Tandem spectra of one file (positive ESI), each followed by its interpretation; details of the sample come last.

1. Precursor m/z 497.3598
1. 57.0704 2 (C4H9+)
2. 71.0860 1 (C5H11+)
3. 81.0702 2 (C6H9+)
4. 89.0598 25
5. 93.0700 3 (C7H9+)
6. 95.0856 2 (C7H11+)
7. 133.0860 14
8. 177.1122 4
9. 283.1748 9
10. 284.1794 2
11. 303.1358 2
12. 305.0479 2
13. 332.1377 6
14. 497.3615 100 (C30H50NaO4+ precursor)
Assignment: Ion formula probably C30H50NaO4+. Another ion of the same compound would help confirm this. Retention time: 320 s.

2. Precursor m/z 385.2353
1. 69.0702 5 (C5H9+)
2. 71.0858 4 (C5H11+)
3. 81.0702 11 (C6H9+)
4. 83.0858 5 (C6H11+)
5. 93.0700 11 (C7H9+)
6. 95.0857 12 (C7H11+)
7. 102.0553 3
8. 109.1014 11 (C8H13+)
9. 111.0810 2 (C7H11O+)
10. 111.1166 2 (C8H15+)
11. 123.1178 3 (C9H15+)
12. 128.8246 2
13. 137.1325 3 (C10H17+)
14. 163.1486 2 (C12H19+)
15. 285.7952 2
16. 317.2074 3 (C18H30NaO3+ (C4H4O lost))
17. 335.2949 2
18. 338.1010 2
19. 370.1674 2
20. 385.2352 100 (C22H34NaO4+ precursor)
Assignment: C22H34NaO4+; most likely C22H34O4 as [M+Na]+. No structure assigned. A better scan would help confirm this. Retention time: 312 s.

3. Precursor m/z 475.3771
1. 57.0704 30 (C4H9+)
2. 69.0702 21 (C5H9+)
3. 81.0702 33 (C6H9+)
4. 93.0700 20 (C7H9+)
5. 95.0855 66 (C7H11+)
6. 97.1013 26 (C7H13+)
7. 107.0853 35 (C8H11+)
8. 109.1014 41 (C8H13+)
9. 121.1011 27 (C9H13+)
10. 123.1167 38 (C9H15+)
11. 125.0961 37 (C8H13O+)
12. 135.0442 100 (C8H7O2+)
13. 135.1171 32 (C10H15+)
14. 137.1327 38 (C10H17+)
15. 149.1325 36 (C11H17+)
16. 151.1485 20 (C11H19+)
17. 161.0961 78 (C11H13O+)
18. 171.1018 22 (C9H15O3+)
19. 251.0467 23
20. 273.2576 51 (C20H33+)
21. 289.0614 56
22. 315.2686 18 (C22H35O+)
23. 333.2782 29 (C22H37O2+)
24. 345.1256 54
25. 363.1346 20
26. 363.1742 26
27. 401.1883 32
28. 419.1975 64
Assignment: Ion formula probably C30H51O4+. Retention time: 324 s.
Structure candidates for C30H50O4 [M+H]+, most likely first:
  eichlerianic acid, C=C(C)C1CCC2(C)C(CCC3C(C4(C)CCC(C(C)(C)O)O4)CCC32C)C1(C)CCC(=O)O, p=20%
  20S,24S-epoxy-25-hydroxy-A-homo-4-oxadammaran-3-one, CC(C)(O)C1CCC(C)(C2CCC3(C)C2CCC2C4(C)CCC(=O)OC(C)(C)C4CCC23C)O1, p=4%
  other, p=76%

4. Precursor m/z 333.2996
1. 57.0704 30 (C4H9+)
2. 58.0656 16
3. 59.0495 12 (C3H7O+)
4. 71.0859 37 (C5H11+)
5. 80.9481 6
6. 85.1013 18 (C6H13+)
7. 89.0598 100
8. 91.0543 49 (C7H7+)
9. 95.0856 4 (C7H11+)
10. 107.0702 5 (C4H11O3+)
11. 133.0864 21
12. 151.0969 39 (C6H15O4+)
13. 240.2684 17
14. 241.2710 7
Assignment: Tentatively 2-[2-(2-tridecoxyethoxy)ethoxy]ethanol, CCCCCCCCCCCCCOCCOCCOCCO or a related isomer (C19H40O4, [M+H]+). Class: Organooxygen compounds. Retention time: 314 s.
Structure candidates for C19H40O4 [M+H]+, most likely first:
  2-[2-(2-tridecoxyethoxy)ethoxy]ethanol, CCCCCCCCCCCCCOCCOCCOCCO, p=56%
  2-[2-[2-(11-methyldodecoxy)ethoxy]ethoxy]ethanol, CC(C)CCCCCCCCCCOCCOCCOCCO, p=6%
  other, p=38%

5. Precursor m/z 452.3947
1. 57.0704 5 (C4H9+)
2. 71.0860 6 (C5H11+)
3. 81.0702 4 (C6H9+)
4. 85.1015 4 (C6H13+)
5. 89.0598 100
6. 93.0701 7 (C7H9+)
7. 95.0856 6 (C7H11+)
8. 133.0860 70
9. 151.0969 5 (C6H15O4+)
10. 177.1127 10
11. 195.1225 5 (C8H19O5+)
12. 239.1490 70 (C10H23O6+)
13. 447.3507 4
Assignment: [M+NH4]+ of C24H50O6; probably CCCCCCCCCCCCCCOCCOCCOCCOCCOCCO or a near isomer. Class: Organooxygen compounds. Retention time: 323 s.
Structure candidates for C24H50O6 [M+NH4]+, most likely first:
  CCCCCCCCCCCCCCOCCOCCOCCOCCOCCO, p=73%
  other, p=27%

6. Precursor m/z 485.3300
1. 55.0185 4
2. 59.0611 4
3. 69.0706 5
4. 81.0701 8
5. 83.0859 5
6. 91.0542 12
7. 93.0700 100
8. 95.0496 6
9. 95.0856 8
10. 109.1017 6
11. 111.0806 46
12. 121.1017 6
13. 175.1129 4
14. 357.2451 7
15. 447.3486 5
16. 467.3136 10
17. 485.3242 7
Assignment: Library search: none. Formula candidates: C27H49O5S+ (84% of fragment height). Low-mass fragments fit 121.1017 C9H13+, 109.1017 C8H13+, 95.0856 C7H11+, 95.0496 C6H7O+, 93.0700 C7H9+, 91.0542 C7H7+, 83.0859 C6H11+, 81.0701 C6H9+, 69.0706 C5H9+. Retention time: 315 s.

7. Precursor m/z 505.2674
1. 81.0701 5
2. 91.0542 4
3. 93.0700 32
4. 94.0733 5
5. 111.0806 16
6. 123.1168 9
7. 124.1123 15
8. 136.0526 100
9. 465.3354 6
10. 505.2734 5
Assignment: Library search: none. Formula candidates: C23H42N2O8P+ (85% of fragment height). Low-mass fragments fit 124.1123 C8H14N+, 123.1168 C9H15+, 93.0700 C7H9+, 81.0701 C6H9+. Retention time: 319 s.

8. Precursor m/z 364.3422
1. 73.0287 7 (C3H5O2+)
2. 89.0598 87
3. 107.0704 5 (C4H11O3+)
4. 133.0860 13
5. 151.0967 100 (C6H15O4+)
Assignment: Tentatively 2-[2-(2-tetradecoxyethoxy)ethoxy]ethanol, CCCCCCCCCCCCCCOCCOCCOCCO or a related isomer (C20H42O4, [M+NH4]+). Class: Organooxygen compounds. Retention time: 325 s.
Structure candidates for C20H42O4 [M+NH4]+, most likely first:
  2-[2-(2-tetradecoxyethoxy)ethoxy]ethanol, CCCCCCCCCCCCCCOCCOCCOCCO, p=60%
  other, p=40%

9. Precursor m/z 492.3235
1. 57.0704 12 (C4H9+)
2. 251.0467 48 (C12H12O4P+)
3. 307.1088 63 (C16H20O4P+)
4. 308.1122 4
5. 363.1723 100 (C20H28O4P+)
6. 364.1763 10
7. 419.2350 40 (C24H36O4P+ (C4H11N lost))
8. 475.2972 13 (C28H44O4P+ (NH3 lost))
Assignment: Tentatively bis(2,4-ditert-butylphenyl) hydrogen phosphate, CC(C)(C)c1ccc(OP(=O)(O)Oc2ccc(C(C)(C)C)cc2C(C)(C)C)c(C(C)(C)C)c1 (C28H43O4P, [M+NH4]+). Class: Organic phosphoric acids and derivatives. Retention time: 326 s.
Structure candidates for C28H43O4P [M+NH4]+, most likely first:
  bis(2,4-ditert-butylphenyl) hydrogen phosphate, CC(C)(C)c1ccc(OP(=O)(O)Oc2ccc(C(C)(C)C)cc2C(C)(C)C)c(C(C)(C)C)c1, p=64%
  bis(2,6-ditert-butylphenyl) hydrogen phosphate, CC(C)(C)c1cccc(C(C)(C)C)c1OP(=O)(O)Oc1c(C(C)(C)C)cccc1C(C)(C)C, p=4%
  bis(3,5-ditert-butylphenyl) hydrogen phosphate, CC(C)(C)c1cc(OP(=O)(O)Oc2cc(C(C)(C)C)cc(C(C)(C)C)c2)cc(C(C)(C)C)c1, p=3%
  other, p=29%

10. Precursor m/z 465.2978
1. 57.0704 1 (C4H9+)
2. 59.0609 3
3. 69.0701 3 (C5H9+)
4. 71.0857 3 (C5H11+)
5. 80.9479 1
6. 81.0700 3 (C6H9+)
7. 83.0858 3 (C6H11+)
8. 93.0700 8 (C7H9+)
9. 95.0855 3 (C7H11+)
10. 101.0715 1
11. 105.0699 2 (C8H9+)
12. 107.0856 2 (C8H11+)
13. 109.1012 6 (C8H13+)
14. 111.0805 7 (C7H11O+)
15. 119.0857 2 (C9H11+)
16. 121.1015 2 (C9H13+)
17. 135.1169 2 (C10H15+)
18. 137.0959 2 (C9H13O+)
19. 140.0833 1
20. 149.1322 2 (C11H17+)
21. 159.1175 2 (C12H15+)
22. 308.9356 2
23. 323.9951 2
24. 329.2073 3
25. 353.1036 2
26. 447.3443 2
27. 449.8372 2
28. 465.2981 100 (C30H41O4+ precursor)
Assignment: Ion formula probably C30H41O4+. A better scan would help confirm this. Retention time: 315 s.

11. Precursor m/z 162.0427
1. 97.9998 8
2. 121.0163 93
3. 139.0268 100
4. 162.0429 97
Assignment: Likely calcium adduct ion: CaC2H10N4O2+. Retention time: 315 s.

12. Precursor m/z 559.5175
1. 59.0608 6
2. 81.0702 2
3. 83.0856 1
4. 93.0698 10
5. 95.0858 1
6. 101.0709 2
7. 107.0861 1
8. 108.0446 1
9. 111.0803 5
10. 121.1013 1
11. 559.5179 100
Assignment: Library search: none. Formula candidates: C36H67N2O2+ (100% of fragment height). If right, neutral C36H66N2O2, [M+H]+. Under C36H67N2O2+: main product ions: 121.1013 C9H13+, 111.0803 C7H11O+, 108.0446 C6H6NO+, 107.0861 C8H11+, 101.0709 C4H9N2O+, 95.0858 C7H11+, 93.0698 C7H9+, 83.0856 C6H11+, 81.0702 C6H9+, 59.0608 C2H7N2+. Retention time: 312 s.

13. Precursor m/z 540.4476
1. 57.0704 4 (C4H9+)
2. 81.0702 7 (C6H9+)
3. 89.0598 100
4. 93.0698 12 (C7H9+)
5. 111.0808 8 (C7H11O+)
6. 133.0860 67
7. 177.1120 12
8. 283.2817 6
9. 284.2872 4
10. 327.2013 38 (C14H31O8+)
11. 498.3626 9
Assignment: Tentatively CCCCCCCCCCCCCCOCCOCCOCCOCCOCCOCCOCCO or a related isomer (C28H58O8, [M+NH4]+). Class: Organooxygen compounds. Retention time: 322 s.
Structure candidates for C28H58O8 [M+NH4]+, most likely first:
  CCCCCCCCCCCCCCOCCOCCOCCOCCOCCOCCOCCO, p=58%
  other, p=42%

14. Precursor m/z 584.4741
1. 57.0704 4 (C4H9+)
2. 73.0289 5 (C3H5O2+)
3. 89.0598 100 (C4H9O2+)
4. 93.0699 13 (C7H9+)
5. 111.0808 4 (C7H11O+)
6. 133.0860 69 (C6H13O3+)
7. 177.1127 18 (C8H17O4+)
8. 283.2822 4
9. 371.2289 21 (C16H35O9+)
Assignment: Tentatively CCCCCCCCCCCCCCOCCOCCOCCOCCOCCOCCOCCOCCO or a related isomer (C30H62O9, [M+NH4]+). Class: Organooxygen compounds. Retention time: 320 s.
Structure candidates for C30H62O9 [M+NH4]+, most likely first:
  CCCCCCCCCCCCCCOCCOCCOCCOCCOCCOCCOCCOCCO, p=60%
  other, p=40%

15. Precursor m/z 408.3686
1. 57.0704 7 (C4H9+)
2. 69.0702 10 (C5H9+)
3. 71.0858 4 (C5H11+)
4. 89.0598 91
5. 107.0704 10 (C4H11O3+)
6. 133.0860 47
7. 151.0967 9 (C6H15O4+)
8. 177.1122 9
9. 195.1228 100 (C8H19O5+)
10. 196.1262 4
11. 199.1117 4
Assignment: Tentatively 2-[2-[2-(2-tetradecoxyethoxy)ethoxy]ethoxy]ethanol, CCCCCCCCCCCCCCOCCOCCOCCOCCO or a related isomer (C22H46O5, [M+NH4]+). Class: Organooxygen compounds. Retention time: 324 s.
Structure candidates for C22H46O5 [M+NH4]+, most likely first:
  2-[2-[2-(2-tetradecoxyethoxy)ethoxy]ethoxy]ethanol, CCCCCCCCCCCCCCOCCOCCOCCOCCO, p=63%
  other, p=37%

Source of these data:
Source given for the study: environmental samples
MS platform: Q Exactive
Preparation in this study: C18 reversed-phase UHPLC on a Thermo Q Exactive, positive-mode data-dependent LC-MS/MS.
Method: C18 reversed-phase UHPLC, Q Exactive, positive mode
Project: EMP 500 Metabolomics
